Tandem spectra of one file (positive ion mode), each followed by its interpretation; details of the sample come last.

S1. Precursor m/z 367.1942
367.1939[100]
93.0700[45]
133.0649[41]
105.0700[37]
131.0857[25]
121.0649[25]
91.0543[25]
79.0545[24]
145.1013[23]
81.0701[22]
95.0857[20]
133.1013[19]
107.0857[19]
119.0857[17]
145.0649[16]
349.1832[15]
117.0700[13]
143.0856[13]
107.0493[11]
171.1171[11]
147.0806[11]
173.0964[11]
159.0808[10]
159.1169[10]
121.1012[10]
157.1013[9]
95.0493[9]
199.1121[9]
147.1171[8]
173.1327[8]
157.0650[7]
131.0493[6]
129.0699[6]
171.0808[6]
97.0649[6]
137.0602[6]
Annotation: Neutral losses: H2O to 349.1832. Tentative formulas, best first: C20H31O4S+ (100% of fragment height). The first would be C20H30O4S as [M+H]+. Under C20H31O4S+: fragments: 349.1832 C20H29O3S+, 199.1121 C14H15O+, 173.1327 C13H17+, 173.0964 C12H13O+, 171.1171 C13H15+, 171.0808 C12H11O+, 159.1169 C12H15+, 159.0808 C11H11O+, 157.1013 C12H13+, 157.0650 C11H9O+, 147.1171 C11H15+, 147.0806 C10H11O+, 145.1013 C11H13+, 145.0649 C10H9O+, 143.0856 C11H11+, 137.0602 C8H9O2+, 133.1013 C10H13+, 133.0649 C9H9O+, 131.0857 C10H11+, 131.0493 C9H7O+, 129.0699 C10H9+, 121.0649 C8H9O+, 119.0857 C9H11+, 117.0700 C9H9+, 107.0857 C8H11+, 107.0493 C7H7O+, 105.0700 C8H9+, 97.0649 C6H9O+, 95.0857 C7H11+, 95.0493 C6H7O+, 93.0700 C7H9+, 91.0543 C7H7+, 81.0701 C6H9+, 79.0545 C6H7+. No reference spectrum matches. Retention time: 533 s.

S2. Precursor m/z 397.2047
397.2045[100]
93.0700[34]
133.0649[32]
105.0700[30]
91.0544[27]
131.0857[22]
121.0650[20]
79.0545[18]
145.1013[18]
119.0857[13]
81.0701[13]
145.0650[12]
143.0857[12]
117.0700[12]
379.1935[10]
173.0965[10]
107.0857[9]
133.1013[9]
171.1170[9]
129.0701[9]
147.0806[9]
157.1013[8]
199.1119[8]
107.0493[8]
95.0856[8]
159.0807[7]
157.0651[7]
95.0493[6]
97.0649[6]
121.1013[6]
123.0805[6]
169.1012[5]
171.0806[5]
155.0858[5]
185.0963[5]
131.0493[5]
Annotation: Neutral losses: H2O to 379.1935. Tentative formulas, best first: C21H33O5S+ (100% of fragment height); C24H30ClN2O+ (100% of fragment height). The first would be C21H32O5S as [M+H]+. Under C21H33O5S+: peaks explained: 379.1935 C21H31O4S+, 199.1119 C14H15O+, 185.0963 C13H13O+, 173.0965 C12H13O+, 171.1170 C13H15+, 171.0806 C12H11O+, 169.1012 C13H13+, 159.0807 C11H11O+, 157.1013 C12H13+, 157.0651 C11H9O+, 155.0858 C12H11+, 147.0806 C10H11O+, 145.1013 C11H13+, 145.0650 C10H9O+, 143.0857 C11H11+, 133.1013 C10H13+, 133.0649 C9H9O+, 131.0857 C10H11+, 131.0493 C9H7O+, 129.0701 C10H9+, 123.0805 C8H11O+, 121.0650 C8H9O+, 119.0857 C9H11+, 117.0700 C9H9+, 107.0857 C8H11+, 107.0493 C7H7O+, 105.0700 C8H9+, 97.0649 C6H9O+, 95.0856 C7H11+, 95.0493 C6H7O+, 93.0700 C7H9+, 91.0544 C7H7+, 81.0701 C6H9+, 79.0545 C6H7+. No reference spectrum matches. Retention time: 535 s.

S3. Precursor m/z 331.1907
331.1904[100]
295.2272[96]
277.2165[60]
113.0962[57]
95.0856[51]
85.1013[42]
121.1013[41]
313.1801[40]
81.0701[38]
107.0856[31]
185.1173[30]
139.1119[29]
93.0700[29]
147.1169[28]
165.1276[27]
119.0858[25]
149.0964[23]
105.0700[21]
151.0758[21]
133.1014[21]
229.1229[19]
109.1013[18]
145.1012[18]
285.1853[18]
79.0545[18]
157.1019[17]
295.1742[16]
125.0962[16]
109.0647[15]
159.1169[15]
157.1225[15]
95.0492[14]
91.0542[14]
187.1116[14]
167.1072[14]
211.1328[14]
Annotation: The ion is C20H27O4+. Retention time: 536 s.
Annotated peaks: m/z 79.0545 C6H7+ | m/z 81.0701 C6H9+ | m/z 85.1013 C6H13+ | m/z 91.0542 C7H7+ | m/z 93.0700 C7H9+ | m/z 95.0492 C6H7O+ | m/z 95.0856 C7H11+ | m/z 105.0700 C8H9+ | m/z 107.0856 C8H11+ | m/z 109.0647 C7H9O+ | m/z 109.1013 C8H13+ | m/z 113.0962 C7H13O+ | m/z 119.0858 C9H11+ | m/z 125.0962 C8H13O+ | m/z 133.1014 C10H13+ (loss of C10H14O4) | m/z 139.1119 C9H15O+ (loss of C11H12O3) | m/z 145.1012 C11H13+ (loss of C9H14O4) | m/z 147.1169 C11H15+ (loss of C9H12O4) | m/z 149.0964 C10H13O+ (loss of C10H14O3) | m/z 151.0758 C9H11O2+ (loss of C11H16O2) | m/z 157.1019 C12H13+ (loss of C8H14O4) | m/z 157.1225 C9H17O2+ (loss of C11H10O2) | m/z 159.1169 C12H15+ (loss of C8H12O4) | m/z 165.1276 C11H17O+ (loss of C9H10O3) | m/z 167.1072 C10H15O2+ (loss of C10H12O2) | m/z 185.1173 C10H17O3+ (loss of C10H10O) | m/z 187.1116 C13H15O+ (loss of C7H12O3) | m/z 211.1328 C12H19O3+ (loss of C8H8O) | m/z 229.1229 C15H17O2+ (loss of C5H10O2) | m/z 285.1853 C19H25O2+ (loss of CH2O2) | m/z 313.1801 C20H25O3+ (loss of H2O) | m/z 331.1904 precursor

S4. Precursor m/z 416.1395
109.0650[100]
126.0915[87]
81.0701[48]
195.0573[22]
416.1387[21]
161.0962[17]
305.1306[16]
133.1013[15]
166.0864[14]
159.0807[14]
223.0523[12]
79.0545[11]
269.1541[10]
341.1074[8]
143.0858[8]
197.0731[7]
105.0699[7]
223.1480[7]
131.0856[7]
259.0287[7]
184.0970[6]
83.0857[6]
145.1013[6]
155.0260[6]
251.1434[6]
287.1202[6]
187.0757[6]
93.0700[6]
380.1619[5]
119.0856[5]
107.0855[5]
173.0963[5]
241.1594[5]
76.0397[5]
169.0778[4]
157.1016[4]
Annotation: Tentative composition C20H28Cl2NO4+. Retention time: 542 s.
Annotated peaks: m/z 76.0397 C2H6NO2+ | m/z 79.0545 C6H7+ | m/z 81.0701 C6H9+ | m/z 83.0857 C6H11+ | m/z 93.0700 C7H9+ | m/z 105.0699 C8H9+ | m/z 107.0855 C8H11+ | m/z 109.0650 C7H9O+ | m/z 119.0856 C9H11+ | m/z 126.0915 C7H12NO+ | m/z 131.0856 C10H11+ | m/z 133.1013 C10H13+ | m/z 143.0858 C11H11+ | m/z 145.1013 C11H13+ | m/z 155.0260 C8H8ClO+ | m/z 157.1016 C12H13+ | m/z 159.0807 C11H11O+ | m/z 161.0962 C11H13O+ | m/z 166.0864 C9H12NO2+ | m/z 169.0778 C10H14Cl+ | m/z 173.0963 C12H13O+ | m/z 184.0970 C9H14NO3+ | m/z 187.0757 C12H11O2+ | m/z 195.0573 C11H12ClO+ | m/z 197.0731 C11H14ClO+ | m/z 223.0523 C12H12ClO2+ (loss of C8H16ClNO2) | m/z 223.1480 C17H19+ (loss of C3H9Cl2NO4) | m/z 241.1594 C17H21O+ (loss of C3H7Cl2NO3) | m/z 251.1434 C18H19O+ (loss of C2H9Cl2NO3) | m/z 259.0287 C12H13Cl2O2+ (loss of C8H15NO2) | m/z 269.1541 C18H21O2+ (loss of C2H7Cl2NO2) | m/z 287.1202 C18H20ClO+ (loss of C2H8ClNO3) | m/z 305.1306 C18H22ClO2+ (loss of C2H6ClNO2) | m/z 341.1074 C18H23Cl2O2+ (loss of C2H5NO2) | m/z 380.1619 C20H27ClNO4+ (loss of HCl) | m/z 416.1387 precursor

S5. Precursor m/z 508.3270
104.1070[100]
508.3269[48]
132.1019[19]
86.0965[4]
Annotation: Likely CCC=CCC=CCC=CCC=CCC=CCC(=O)OCC(O)COC(OCC[N+](C)(C)C)C(=O)[O-] or a close isomer (C28H45NO7, [M+H]+). Retention time: 553 s.
Chance of each structure for C28H45NO7 [M+H]+: CCC=CCC=CCC=CCC=CCC=CCC(=O)OCC(O)COC(OCC[N+](C)(C)C)C(=O)[O-]: 71% | something else: 29%
Annotated peaks: m/z 86.0965 C5H12N+ | m/z 104.1070 C5H14NO+ | m/z 132.1019 C6H14NO2+ | m/z 508.3269 precursor

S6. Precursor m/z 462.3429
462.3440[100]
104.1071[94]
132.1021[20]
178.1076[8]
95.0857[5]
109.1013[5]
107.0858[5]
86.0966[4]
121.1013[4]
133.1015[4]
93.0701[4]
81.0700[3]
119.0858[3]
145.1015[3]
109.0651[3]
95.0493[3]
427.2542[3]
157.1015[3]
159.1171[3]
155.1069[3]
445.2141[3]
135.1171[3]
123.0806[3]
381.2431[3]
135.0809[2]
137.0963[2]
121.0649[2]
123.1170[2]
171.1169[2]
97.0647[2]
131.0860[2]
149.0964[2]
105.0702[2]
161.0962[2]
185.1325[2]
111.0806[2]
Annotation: Tentatively LDGCC 14:0, CCCCCCCCCCCCCC(=O)OCC(O)COC(OCC[N+](C)(C)C)C(=O)[O-] or a related isomer (C24H47NO7, [M+H]+). Retention time: 565 s.
Chance of each structure for C24H47NO7 [M+H]+: LDGCC 14:0, CCCCCCCCCCCCCC(=O)OCC(O)COC(OCC[N+](C)(C)C)C(=O)[O-]: 43% | something else: 57%
Annotated peaks: m/z 86.0966 C5H12N+ | m/z 95.0857 C7H11+ | m/z 104.1071 C5H14NO+ | m/z 107.0858 C8H11+ | m/z 109.1013 C8H13+ | m/z 132.1021 C6H14NO2+ | m/z 178.1076 C7H16NO4+ | m/z 462.3440 precursor

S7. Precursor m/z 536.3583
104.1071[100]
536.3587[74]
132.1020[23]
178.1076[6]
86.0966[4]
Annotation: Likely LDGCC 20:5, CCC=CCC=CCC=CCC=CCC=CCCCC(=O)OCC(O)COC(OCC[N+](C)(C)C)C(=O)[O-] or a close isomer (C30H49NO7, [M+H]+). This scan alone may not settle the call. Retention time: 569 s.
Chance of each structure for C30H49NO7 [M+H]+: LDGCC 20:5, CCC=CCC=CCC=CCC=CCC=CCCCC(=O)OCC(O)COC(OCC[N+](C)(C)C)C(=O)[O-]: 23% | something else: 77%
Annotated peaks: m/z 86.0966 C5H12N+ | m/z 104.1071 C5H14NO+ | m/z 132.1020 C6H14NO2+ | m/z 178.1076 C7H16NO4+ | m/z 536.3587 precursor

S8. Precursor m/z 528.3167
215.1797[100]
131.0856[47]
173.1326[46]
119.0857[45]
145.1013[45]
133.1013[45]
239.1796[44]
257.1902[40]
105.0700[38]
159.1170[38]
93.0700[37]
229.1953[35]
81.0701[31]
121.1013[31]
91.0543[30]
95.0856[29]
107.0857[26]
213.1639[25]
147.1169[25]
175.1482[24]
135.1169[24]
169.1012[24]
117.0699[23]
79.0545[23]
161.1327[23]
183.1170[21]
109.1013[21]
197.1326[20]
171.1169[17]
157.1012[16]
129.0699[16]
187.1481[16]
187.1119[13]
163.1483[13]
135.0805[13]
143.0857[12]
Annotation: Tentative composition C27H46NO9+. Retention time: 571 s.
Annotated peaks: m/z 79.0545 C6H7+ | m/z 81.0701 C6H9+ | m/z 91.0543 C7H7+ | m/z 93.0700 C7H9+ | m/z 95.0856 C7H11+ | m/z 105.0700 C8H9+ | m/z 107.0857 C8H11+ | m/z 109.1013 C8H13+ | m/z 117.0699 C9H9+ | m/z 119.0857 C9H11+ | m/z 129.0699 C10H9+ | m/z 131.0856 C10H11+ | m/z 133.1013 C10H13+ | m/z 135.0805 C9H11O+ | m/z 135.1169 C10H15+ | m/z 143.0857 C11H11+ | m/z 145.1013 C11H13+ | m/z 147.1169 C11H15+ | m/z 157.1012 C12H13+ | m/z 159.1170 C12H15+ | m/z 161.1327 C12H17+ | m/z 163.1483 C12H19+ | m/z 169.1012 C13H13+ | m/z 171.1169 C13H15+ | m/z 173.1326 C13H17+ | m/z 175.1482 C13H19+ | m/z 183.1170 C14H15+ | m/z 187.1119 C13H15O+ | m/z 187.1481 C14H19+ | m/z 197.1326 C15H17+ | m/z 213.1639 C16H21+ | m/z 215.1797 C16H23+ | m/z 229.1953 C17H25+ | m/z 239.1796 C18H23+ | m/z 257.1902 C18H25O+

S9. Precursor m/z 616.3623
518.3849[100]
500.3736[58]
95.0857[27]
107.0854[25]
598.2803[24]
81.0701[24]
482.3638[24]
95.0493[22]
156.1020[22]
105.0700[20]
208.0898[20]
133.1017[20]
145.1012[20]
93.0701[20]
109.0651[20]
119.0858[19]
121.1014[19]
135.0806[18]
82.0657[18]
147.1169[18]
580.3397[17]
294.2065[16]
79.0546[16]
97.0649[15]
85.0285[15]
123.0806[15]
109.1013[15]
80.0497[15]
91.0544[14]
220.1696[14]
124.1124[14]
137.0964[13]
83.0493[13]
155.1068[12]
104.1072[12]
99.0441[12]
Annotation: Neutral losses: H3PO4 to 518.3849. Small ions: 156.1020 C8H14NO2+, 155.1068 C9H15O2+, 147.1169 C11H15+, 145.1012 C11H13+, 137.0964 C9H13O+, 135.0806 C9H11O+, 133.1017 C10H13+, 124.1124 C8H14N+, 123.0806 C8H11O+, 119.0858 C9H11+, 109.1013 C8H13+, 109.0651 C7H9O+, 107.0854 C8H11+, 105.0700 C8H9+, 104.1072 C5H14NO+, 99.0441 C5H7O2+, 97.0649 C6H9O+, 95.0857 C7H11+, 95.0493 C6H7O+, 93.0701 C7H9+, 91.0544 C7H7+, 85.0285 C4H5O2+, 83.0493 C5H7O+, 82.0657 C5H8N+, 81.0701 C6H9+, 80.0497 C5H6N+, 79.0546 C6H7+. No confident formula. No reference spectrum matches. Retention time: 581 s.

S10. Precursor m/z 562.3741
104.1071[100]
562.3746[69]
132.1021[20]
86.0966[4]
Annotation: Tentatively LDGCC 22:6, CCC=CCC=CCC=CCC=CCC=CCC=CCCC(=O)OCC(O)COC(OCC[N+](C)(C)C)C(=O)[O-] or a related isomer (C32H51NO7, [M+H]+). Class: Glycerolipids. Retention time: 589 s.
Chance of each structure for C32H51NO7 [M+H]+: LDGCC 22:6, CCC=CCC=CCC=CCC=CCC=CCC=CCCC(=O)OCC(O)COC(OCC[N+](C)(C)C)C(=O)[O-]: 67% | CCC=CCC=CCC=CCC=CCC=CCC=CCCC(=O)OC(CO)COC(OCC[N+](C)(C)C)C(=O)[O-] (in silico): 3% | something else: 30%
Annotated peaks: m/z 86.0966 C5H12N+ | m/z 104.1071 C5H14NO+ | m/z 132.1021 C6H14NO2+ | m/z 562.3746 precursor

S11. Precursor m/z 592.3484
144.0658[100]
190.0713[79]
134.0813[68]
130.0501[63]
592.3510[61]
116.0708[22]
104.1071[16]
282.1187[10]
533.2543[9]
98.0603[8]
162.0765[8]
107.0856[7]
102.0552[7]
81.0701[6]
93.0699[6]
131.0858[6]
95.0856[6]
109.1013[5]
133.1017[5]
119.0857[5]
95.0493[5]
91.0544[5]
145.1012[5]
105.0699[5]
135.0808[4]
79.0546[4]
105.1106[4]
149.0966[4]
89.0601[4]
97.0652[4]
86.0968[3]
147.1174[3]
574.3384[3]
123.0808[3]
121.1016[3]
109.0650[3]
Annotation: Tentative composition C32H50NO9+. This scan alone may not settle the call. Retention time: 591 s.
Annotated peaks: m/z 81.0701 C6H9+ | m/z 91.0544 C7H7+ | m/z 93.0699 C7H9+ | m/z 95.0493 C6H7O+ | m/z 95.0856 C7H11+ | m/z 98.0603 C5H8NO+ | m/z 102.0552 C4H8NO2+ | m/z 104.1071 C5H14NO+ | m/z 105.0699 C8H9+ | m/z 107.0856 C8H11+ | m/z 109.1013 C8H13+ | m/z 116.0708 C5H10NO2+ | m/z 119.0857 C9H11+ | m/z 130.0501 C5H8NO3+ | m/z 131.0858 C10H11+ | m/z 133.1017 C10H13+ | m/z 134.0813 C5H12NO3+ | m/z 144.0658 C6H10NO3+ | m/z 145.1012 C11H13+ | m/z 162.0765 C6H12NO4+ | m/z 190.0713 C7H12NO5+ | m/z 282.1187 C10H20NO8+ | m/z 592.3510 precursor

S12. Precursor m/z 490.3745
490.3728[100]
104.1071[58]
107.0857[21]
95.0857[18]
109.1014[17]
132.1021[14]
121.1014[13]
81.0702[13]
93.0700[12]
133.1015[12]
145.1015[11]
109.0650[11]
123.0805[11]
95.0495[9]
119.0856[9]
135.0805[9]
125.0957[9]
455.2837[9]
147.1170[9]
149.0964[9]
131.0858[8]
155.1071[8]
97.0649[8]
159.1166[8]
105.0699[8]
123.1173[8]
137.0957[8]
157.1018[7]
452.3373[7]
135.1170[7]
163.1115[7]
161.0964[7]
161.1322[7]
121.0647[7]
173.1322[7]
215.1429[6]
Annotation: Tentative composition C26H52NO7+. Retention time: 594 s.
Annotated peaks: m/z 81.0702 C6H9+ | m/z 93.0700 C7H9+ | m/z 95.0495 C6H7O+ | m/z 95.0857 C7H11+ | m/z 97.0649 C6H9O+ | m/z 104.1071 C5H14NO+ | m/z 105.0699 C8H9+ | m/z 107.0857 C8H11+ | m/z 109.0650 C7H9O+ | m/z 109.1014 C8H13+ | m/z 119.0856 C9H11+ | m/z 121.0647 C8H9O+ | m/z 123.0805 C8H11O+ | m/z 123.1173 C9H15+ | m/z 125.0957 C8H13O+ | m/z 131.0858 C10H11+ | m/z 132.1021 C6H14NO2+ | m/z 133.1015 C10H13+ | m/z 135.0805 C9H11O+ | m/z 135.1170 C10H15+ | m/z 137.0957 C9H13O+ | m/z 145.1015 C11H13+ | m/z 147.1170 C11H15+ | m/z 149.0964 C10H13O+ | m/z 155.1071 C9H15O2+ | m/z 157.1018 C12H13+ | m/z 159.1166 C12H15+ | m/z 161.0964 C11H13O+ | m/z 161.1322 C12H17+ | m/z 163.1115 C11H15O+ | m/z 173.1322 C13H17+ | m/z 215.1429 C15H19O+ | m/z 490.3728 precursor

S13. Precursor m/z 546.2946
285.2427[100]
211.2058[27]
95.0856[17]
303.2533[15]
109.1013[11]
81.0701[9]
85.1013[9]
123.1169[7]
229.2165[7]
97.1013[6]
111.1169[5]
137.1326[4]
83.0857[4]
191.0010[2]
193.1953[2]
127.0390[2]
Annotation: A weak lead: SQMG 14:0, C23H44O11S, [M+NH4]+. Retention time: 600 s.
Annotated peaks: m/z 81.0701 C6H9+ | m/z 85.1013 C6H13+ | m/z 95.0856 C7H11+ | m/z 97.1013 C7H13+ | m/z 109.1013 C8H13+ | m/z 111.1169 C8H15+ | m/z 123.1169 C9H15+ | m/z 211.2058 C14H27O+ | m/z 229.2165 C14H29O2+ | m/z 285.2427 C17H33O3+ | m/z 303.2533 C17H35O4+

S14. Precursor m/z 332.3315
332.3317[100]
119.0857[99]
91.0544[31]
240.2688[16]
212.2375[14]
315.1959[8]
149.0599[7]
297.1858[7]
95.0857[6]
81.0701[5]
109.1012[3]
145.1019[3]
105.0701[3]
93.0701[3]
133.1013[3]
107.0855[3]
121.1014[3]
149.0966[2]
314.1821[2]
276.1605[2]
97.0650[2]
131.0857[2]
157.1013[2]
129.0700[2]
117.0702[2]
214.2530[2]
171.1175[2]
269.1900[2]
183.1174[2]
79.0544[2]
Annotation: The ion is C23H42N+. This scan alone may not settle the call. Retention time: 603 s.
Annotated peaks: m/z 81.0701 C6H9+ | m/z 91.0544 C7H7+ | m/z 95.0857 C7H11+ | m/z 119.0857 C9H11+ | m/z 212.2375 C14H30N+ (loss of C9H12) | m/z 240.2688 C16H34N+ (loss of C7H8) | m/z 332.3317 precursor

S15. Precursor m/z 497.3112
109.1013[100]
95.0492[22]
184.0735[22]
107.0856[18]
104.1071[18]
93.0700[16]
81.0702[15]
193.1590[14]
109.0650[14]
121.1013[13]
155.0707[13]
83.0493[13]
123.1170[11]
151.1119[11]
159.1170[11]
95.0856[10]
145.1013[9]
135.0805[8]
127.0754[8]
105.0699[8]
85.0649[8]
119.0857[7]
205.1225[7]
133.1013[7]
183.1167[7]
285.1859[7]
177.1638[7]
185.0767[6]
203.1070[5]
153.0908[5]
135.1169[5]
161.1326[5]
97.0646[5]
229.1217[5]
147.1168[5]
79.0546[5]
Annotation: C27H45O8+; most likely C27H44O8 as [M+H]+. No structure assigned. Retention time: 606 s.
Annotated peaks: m/z 79.0546 C6H7+ | m/z 81.0702 C6H9+ | m/z 83.0493 C5H7O+ | m/z 85.0649 C5H9O+ | m/z 93.0700 C7H9+ | m/z 95.0492 C6H7O+ | m/z 95.0856 C7H11+ | m/z 97.0646 C6H9O+ | m/z 105.0699 C8H9+ | m/z 107.0856 C8H11+ | m/z 109.0650 C7H9O+ | m/z 109.1013 C8H13+ | m/z 119.0857 C9H11+ | m/z 123.1170 C9H15+ | m/z 127.0754 C7H11O2+ | m/z 133.1013 C10H13+ | m/z 135.0805 C9H11O+ | m/z 135.1169 C10H15+ | m/z 145.1013 C11H13+ | m/z 147.1168 C11H15+ | m/z 151.1119 C10H15O+ | m/z 153.0908 C9H13O2+ | m/z 155.0707 C8H11O3+ | m/z 159.1170 C12H15+ | m/z 161.1326 C12H17+ | m/z 177.1638 C13H21+ | m/z 183.1167 C14H15+ | m/z 184.0735 C9H12O4+• | m/z 193.1590 C13H21O+ | m/z 203.1070 C13H15O2+ | m/z 205.1225 C13H17O2+ | m/z 229.1217 C15H17O2+

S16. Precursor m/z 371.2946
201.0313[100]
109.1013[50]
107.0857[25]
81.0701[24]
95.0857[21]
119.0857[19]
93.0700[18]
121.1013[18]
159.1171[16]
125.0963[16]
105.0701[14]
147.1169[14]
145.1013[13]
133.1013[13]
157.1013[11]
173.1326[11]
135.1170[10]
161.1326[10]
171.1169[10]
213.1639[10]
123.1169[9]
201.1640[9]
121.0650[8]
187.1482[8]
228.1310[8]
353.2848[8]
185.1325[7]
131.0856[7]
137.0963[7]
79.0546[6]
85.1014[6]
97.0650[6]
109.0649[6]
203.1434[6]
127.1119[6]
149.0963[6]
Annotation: The ion is C25H39O2+. Retention time: 629 s.
Annotated peaks: m/z 79.0546 C6H7+ | m/z 81.0701 C6H9+ | m/z 85.1014 C6H13+ | m/z 93.0700 C7H9+ | m/z 95.0857 C7H11+ | m/z 97.0650 C6H9O+ | m/z 105.0701 C8H9+ | m/z 107.0857 C8H11+ | m/z 109.0649 C7H9O+ | m/z 109.1013 C8H13+ | m/z 119.0857 C9H11+ | m/z 121.0650 C8H9O+ | m/z 123.1169 C9H15+ | m/z 125.0963 C8H13O+ | m/z 127.1119 C8H15O+ | m/z 131.0856 C10H11+ | m/z 133.1013 C10H13+ | m/z 135.1170 C10H15+ | m/z 137.0963 C9H13O+ | m/z 145.1013 C11H13+ | m/z 147.1169 C11H15+ | m/z 149.0963 C10H13O+ | m/z 157.1013 C12H13+ | m/z 159.1171 C12H15+ | m/z 161.1326 C12H17+ | m/z 171.1169 C13H15+ | m/z 173.1326 C13H17+ (loss of C12H22O2) | m/z 185.1325 C14H17+ (loss of C11H22O2) | m/z 187.1482 C14H19+ (loss of C11H20O2) | m/z 201.1640 C15H21+ (loss of C10H18O2) | m/z 203.1434 C14H19O+ (loss of C11H20O) | m/z 213.1639 C16H21+ (loss of C9H18O2) | m/z 353.2848 C25H37O+ (loss of H2O)

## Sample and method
Source given for the study: Ocean Environmental Samples
Instrument: Q Exactive
Run details: method: Q Exactive
Project: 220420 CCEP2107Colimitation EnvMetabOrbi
Keywords: Ocean
MassIVE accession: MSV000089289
